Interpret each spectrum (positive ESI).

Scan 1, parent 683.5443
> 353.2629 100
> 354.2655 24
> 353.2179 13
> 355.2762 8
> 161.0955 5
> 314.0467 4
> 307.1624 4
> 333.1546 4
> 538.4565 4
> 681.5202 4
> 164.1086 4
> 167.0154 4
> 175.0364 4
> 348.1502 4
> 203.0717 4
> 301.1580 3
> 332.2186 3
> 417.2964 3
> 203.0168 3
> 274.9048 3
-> The ion is C38H76NaO8+. Retention time: 438 s.

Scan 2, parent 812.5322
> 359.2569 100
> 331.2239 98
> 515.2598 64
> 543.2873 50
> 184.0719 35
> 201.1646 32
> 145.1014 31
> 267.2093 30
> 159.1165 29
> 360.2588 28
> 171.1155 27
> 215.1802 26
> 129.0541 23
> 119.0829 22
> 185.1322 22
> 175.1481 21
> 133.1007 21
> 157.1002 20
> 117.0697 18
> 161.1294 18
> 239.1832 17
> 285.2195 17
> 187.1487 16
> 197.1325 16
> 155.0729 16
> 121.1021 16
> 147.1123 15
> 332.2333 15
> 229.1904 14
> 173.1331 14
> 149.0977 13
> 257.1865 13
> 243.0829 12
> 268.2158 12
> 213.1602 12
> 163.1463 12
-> Low-mass fragments fit 173.1331 C13H17+, 159.1165 C12H15+, 147.1123 C6H15N2O2+, 145.1014 C11H13+, 133.1007 C10H13+, 117.0697 C9H9+. No confident formula. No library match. Retention time: 502 s.

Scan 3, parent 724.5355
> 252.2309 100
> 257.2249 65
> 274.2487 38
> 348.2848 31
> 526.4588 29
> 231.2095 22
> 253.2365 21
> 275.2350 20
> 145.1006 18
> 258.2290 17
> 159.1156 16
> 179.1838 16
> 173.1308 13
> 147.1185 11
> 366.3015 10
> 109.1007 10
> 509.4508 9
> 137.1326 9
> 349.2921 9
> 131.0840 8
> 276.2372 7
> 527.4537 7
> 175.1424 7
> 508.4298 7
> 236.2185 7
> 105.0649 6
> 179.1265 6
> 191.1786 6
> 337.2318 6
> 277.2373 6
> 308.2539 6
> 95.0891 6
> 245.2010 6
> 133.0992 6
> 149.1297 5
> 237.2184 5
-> Tentative composition C41H74NO9+. This scan alone may not settle the call. Retention time: 505 s.

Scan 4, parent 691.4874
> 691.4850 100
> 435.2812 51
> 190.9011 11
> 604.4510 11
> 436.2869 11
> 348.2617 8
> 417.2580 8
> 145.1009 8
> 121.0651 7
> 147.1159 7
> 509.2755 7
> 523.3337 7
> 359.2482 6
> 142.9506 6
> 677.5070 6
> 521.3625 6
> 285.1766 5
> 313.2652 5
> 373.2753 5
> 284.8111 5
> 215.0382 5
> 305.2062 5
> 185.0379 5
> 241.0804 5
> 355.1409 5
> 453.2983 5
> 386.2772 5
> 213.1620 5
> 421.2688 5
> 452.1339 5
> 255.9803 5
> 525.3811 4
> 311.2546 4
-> Low-mass fragments fit 145.1009 C11H13+, 121.0651 C8H9O+. No confident formula. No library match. Retention time: 525 s.

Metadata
Source given for the study: Coral
MS platform: Q Exactive
Study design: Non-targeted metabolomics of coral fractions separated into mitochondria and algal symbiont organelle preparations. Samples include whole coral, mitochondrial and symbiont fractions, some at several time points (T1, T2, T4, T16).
Data set: Coral Organelles
